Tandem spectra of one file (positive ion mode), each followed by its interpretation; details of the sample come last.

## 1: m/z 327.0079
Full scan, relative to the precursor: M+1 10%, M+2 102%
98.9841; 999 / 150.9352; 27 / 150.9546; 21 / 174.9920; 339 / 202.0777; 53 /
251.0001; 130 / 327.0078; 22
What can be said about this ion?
Best ion formula, uncertain: C9H19Cl3O4P+. Confidence 0.80. Retention 2221 s. Energy setting: 25.
Ranked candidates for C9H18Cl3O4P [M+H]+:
  Tris(2-chloropropyl) phosphate, CC(Cl)COP(=O)(OCC(C)Cl)OCC(C)Cl, p=19%
  Tris(1-chloro-2-propyl)phosphate, CC(CCl)OP(=O)(OC(C)CCl)OC(C)CCl, p=17%
  bis(1-chloropropan-2-yl) 2-chloropropyl phosphate, CC(Cl)COP(=O)(OC(C)CCl)OC(C)CCl, p=6%
  1-chloropropan-2-yl bis(2-chloropropyl) phosphate, CC(Cl)COP(=O)(OCC(C)Cl)OC(C)CCl, p=4%
  Tris(3-chloropropyl) phosphate, O=P(OCCCCl)(OCCCCl)OCCCCl, p=4%
  none of these, p=50%

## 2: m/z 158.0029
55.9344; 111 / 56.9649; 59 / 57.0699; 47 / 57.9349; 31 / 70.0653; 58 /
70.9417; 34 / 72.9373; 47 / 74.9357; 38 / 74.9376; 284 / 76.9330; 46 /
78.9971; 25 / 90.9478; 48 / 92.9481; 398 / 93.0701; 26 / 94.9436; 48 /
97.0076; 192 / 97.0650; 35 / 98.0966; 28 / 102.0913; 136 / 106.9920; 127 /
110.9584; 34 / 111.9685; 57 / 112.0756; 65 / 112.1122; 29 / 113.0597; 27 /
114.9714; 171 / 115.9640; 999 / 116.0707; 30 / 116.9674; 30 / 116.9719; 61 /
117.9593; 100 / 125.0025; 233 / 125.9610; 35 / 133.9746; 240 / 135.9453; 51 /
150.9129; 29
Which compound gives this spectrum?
Likely inorganic or metal-containing ion. Confidence 0.80. The spectrum may be mixed. Retention 2255 s. Energy setting: 25.

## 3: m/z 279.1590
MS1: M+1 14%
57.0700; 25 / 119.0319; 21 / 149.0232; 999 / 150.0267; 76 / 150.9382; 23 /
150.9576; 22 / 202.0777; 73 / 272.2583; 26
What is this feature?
Ion C16H23O4+, likely [M+H]+ of C16H22O4; structure open. Class: Benzene and substituted derivatives. Confidence 0.98. Retention 2348 s. Energy setting: 25.
Ranked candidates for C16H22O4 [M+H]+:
  Dibutyl phthalate, CCCCOC(=O)c1ccccc1C(=O)OCCCC, p=30%
  Diisobutyl phthalate, CC(C)COC(=O)c1ccccc1C(=O)OCC(C)C, p=9%
  none of these, p=61%

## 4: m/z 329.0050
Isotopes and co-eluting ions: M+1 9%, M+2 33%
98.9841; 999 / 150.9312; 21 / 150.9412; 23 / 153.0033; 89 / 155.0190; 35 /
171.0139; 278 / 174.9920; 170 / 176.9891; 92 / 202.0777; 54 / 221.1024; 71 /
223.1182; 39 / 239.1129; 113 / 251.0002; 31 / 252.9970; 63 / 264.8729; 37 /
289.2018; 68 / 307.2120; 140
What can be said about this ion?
Best ion formula, uncertain: C9H19Cl3O4P+. What was isolated is the M+2 isotope of that ion. Confidence 0.74. Retention 2332 s. Energy setting: 25.

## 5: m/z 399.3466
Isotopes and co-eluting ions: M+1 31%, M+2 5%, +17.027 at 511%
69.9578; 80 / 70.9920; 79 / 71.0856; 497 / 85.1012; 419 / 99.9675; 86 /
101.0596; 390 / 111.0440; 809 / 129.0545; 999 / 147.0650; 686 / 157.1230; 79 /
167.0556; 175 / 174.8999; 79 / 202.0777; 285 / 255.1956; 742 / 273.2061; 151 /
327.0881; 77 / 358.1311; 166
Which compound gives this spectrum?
Fragments: 255.1956 C15H27O3+, 147.0650 C6H11O4+, 129.0545 C6H9O3+, 111.0440 C6H7O2+. Ion C24H47O4+, likely [M+H]+ of C24H46O4; structure open. Class: Fatty Acyls. Confidence 0.98. Retention 2181 s. Energy setting: 25.
Ranked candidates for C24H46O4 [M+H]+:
  bis(7-methyloctyl) hexanedioate, CC(C)CCCCCCOC(=O)CCCCC(=O)OCCCCCCC(C)C, p=21%
  bis(3,5,5-trimethylhexyl) hexanedioate, CC(CCOC(=O)CCCCC(=O)OCCC(C)CC(C)(C)C)CC(C)(C)C, p=5%
  none of these, p=74%

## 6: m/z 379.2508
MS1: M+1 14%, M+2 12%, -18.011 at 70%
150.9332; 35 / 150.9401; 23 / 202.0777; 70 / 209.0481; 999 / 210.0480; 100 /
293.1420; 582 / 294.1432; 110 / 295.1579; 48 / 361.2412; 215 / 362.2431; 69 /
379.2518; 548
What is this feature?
Mass differences fit H2O to 361.2412. Candidate ion formulas, none certain: C19H39O5S+ (score 0.87, explains 65%). If right, neutral C19H38O5S, [M+H]+. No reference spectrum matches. Retention 2339 s. Energy setting: 25.

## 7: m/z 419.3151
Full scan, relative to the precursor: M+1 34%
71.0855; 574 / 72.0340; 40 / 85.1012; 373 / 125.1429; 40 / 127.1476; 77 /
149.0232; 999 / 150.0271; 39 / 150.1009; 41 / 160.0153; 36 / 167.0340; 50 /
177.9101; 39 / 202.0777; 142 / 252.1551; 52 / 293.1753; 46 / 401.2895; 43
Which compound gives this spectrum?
Likely Diisononyl phthalate, CC(C)CCCCCCOC(=O)c1ccccc1C(=O)OCCCCCCC(C)C or a close isomer (C26H42O4, [M+H]+). Class: Benzene and substituted derivatives. Confidence 0.83. Retention 2181 s. Energy setting: 25.
Ranked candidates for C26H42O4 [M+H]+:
  Diisononyl phthalate, CC(C)CCCCCCOC(=O)c1ccccc1C(=O)OCCCCCCC(C)C, p=36%
  Bis(3,5,5-trimethylhexyl) phthalate, CC(CCOC(=O)c1ccccc1C(=O)OCCC(C)CC(C)(C)C)CC(C)(C)C, p=8%
  none of these, p=56%

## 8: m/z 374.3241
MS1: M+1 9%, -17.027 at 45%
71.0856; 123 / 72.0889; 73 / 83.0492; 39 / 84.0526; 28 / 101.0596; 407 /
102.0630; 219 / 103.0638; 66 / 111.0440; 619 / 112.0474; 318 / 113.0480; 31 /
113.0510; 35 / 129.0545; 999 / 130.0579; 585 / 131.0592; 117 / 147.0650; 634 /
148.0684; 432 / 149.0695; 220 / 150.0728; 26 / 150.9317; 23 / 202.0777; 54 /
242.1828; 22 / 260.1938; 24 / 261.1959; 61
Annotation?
Small ions: 129.0545 C6H9O3+, 111.0440 C6H7O2+, 101.0596 C5H9O2+, 71.0856 C5H11+. Formula: undetermined. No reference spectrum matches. Retention 2176 s. Energy setting: 25.

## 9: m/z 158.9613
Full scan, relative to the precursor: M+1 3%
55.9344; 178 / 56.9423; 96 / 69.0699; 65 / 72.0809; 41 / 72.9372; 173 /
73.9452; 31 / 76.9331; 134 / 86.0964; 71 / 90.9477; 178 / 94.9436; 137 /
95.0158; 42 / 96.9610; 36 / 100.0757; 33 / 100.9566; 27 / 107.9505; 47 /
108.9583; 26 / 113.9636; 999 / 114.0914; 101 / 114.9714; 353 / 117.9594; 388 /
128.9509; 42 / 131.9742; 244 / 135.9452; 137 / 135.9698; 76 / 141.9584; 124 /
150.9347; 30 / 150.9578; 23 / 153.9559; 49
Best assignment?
Likely inorganic or metal-containing ion. Confidence 0.80. Retention 2341 s. Energy setting: 25.

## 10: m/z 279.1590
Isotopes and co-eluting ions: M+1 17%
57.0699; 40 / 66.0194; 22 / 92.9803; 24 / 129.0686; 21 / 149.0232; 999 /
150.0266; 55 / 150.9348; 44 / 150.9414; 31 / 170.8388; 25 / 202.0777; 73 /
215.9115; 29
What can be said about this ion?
Candidate ion formulas, none certain: C16H23O4+ (score 0.56, explains 42%). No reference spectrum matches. Retention 2246 s. Energy setting: 25.

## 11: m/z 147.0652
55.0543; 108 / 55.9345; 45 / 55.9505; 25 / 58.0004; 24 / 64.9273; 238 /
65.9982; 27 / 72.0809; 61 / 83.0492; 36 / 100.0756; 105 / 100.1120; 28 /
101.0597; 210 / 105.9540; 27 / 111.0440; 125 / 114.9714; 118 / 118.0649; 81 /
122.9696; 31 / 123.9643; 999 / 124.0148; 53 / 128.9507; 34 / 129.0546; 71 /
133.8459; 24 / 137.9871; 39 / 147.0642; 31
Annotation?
Assigned ions: 129.0546 C6H9O3+, 111.0440 C6H7O2+, 101.0597 C5H9O2+, 55.0543 C4H7+. The ion is C6H11O4+. Much of the strong signal is not assigned to this ion. The spectrum may be mixed. Retention 2184 s. Energy setting: 25.

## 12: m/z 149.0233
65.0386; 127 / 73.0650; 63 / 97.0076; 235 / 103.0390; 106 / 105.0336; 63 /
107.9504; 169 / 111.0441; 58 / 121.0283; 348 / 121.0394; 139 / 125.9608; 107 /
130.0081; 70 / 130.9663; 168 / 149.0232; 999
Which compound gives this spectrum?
Mass differences fit CO to 121.0283. Fragments: 121.0283 C7H5O2+, 105.0336 C7H5O+, 65.0386 C5H5+. The ion is C8H5O3+. The spectrum may be mixed. Retention 2274 s. Energy setting: 25.

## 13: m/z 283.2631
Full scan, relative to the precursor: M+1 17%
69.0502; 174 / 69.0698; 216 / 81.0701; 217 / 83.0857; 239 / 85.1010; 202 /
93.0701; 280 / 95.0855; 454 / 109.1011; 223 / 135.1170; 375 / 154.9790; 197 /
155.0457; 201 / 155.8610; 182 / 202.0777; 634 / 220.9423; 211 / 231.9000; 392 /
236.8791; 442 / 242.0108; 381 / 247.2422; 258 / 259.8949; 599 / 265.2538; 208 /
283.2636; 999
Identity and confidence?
Mass differences fit 2 H2O to 247.2422. Best ion formula, uncertain: C18H35O2+. Retention 2239 s. Energy setting: 25.

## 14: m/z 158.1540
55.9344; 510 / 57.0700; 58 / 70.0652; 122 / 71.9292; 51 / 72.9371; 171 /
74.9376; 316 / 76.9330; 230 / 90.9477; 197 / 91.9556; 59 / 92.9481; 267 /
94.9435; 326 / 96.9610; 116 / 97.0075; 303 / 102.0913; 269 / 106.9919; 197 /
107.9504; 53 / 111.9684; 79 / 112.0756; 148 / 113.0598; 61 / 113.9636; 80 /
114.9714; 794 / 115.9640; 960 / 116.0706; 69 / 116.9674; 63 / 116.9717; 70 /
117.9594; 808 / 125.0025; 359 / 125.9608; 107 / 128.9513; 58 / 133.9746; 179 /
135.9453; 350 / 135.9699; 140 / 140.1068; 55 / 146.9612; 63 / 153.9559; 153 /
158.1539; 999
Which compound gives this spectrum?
Best ion formula, uncertain: C9H20NO+. The call may need more than this one scan. Much of the strong signal is not assigned to this ion. The spectrum may be mixed. Retention 2342 s. Energy setting: 25.

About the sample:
Source: Homo sapiens
Mass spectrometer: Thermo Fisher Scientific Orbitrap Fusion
Run details: material: breast milk; clinical group: maternal vitamin D sufficient (25-D >45 ng/mL); extract: methanol; sample source: Maternal Breast Milk MS Ionization; vitamin d status: High; chromatography: Reversed phase; Phenomenex Luna C18 (100 mm x 1 mm, 3-micron, 100 angstrom Pore)
Data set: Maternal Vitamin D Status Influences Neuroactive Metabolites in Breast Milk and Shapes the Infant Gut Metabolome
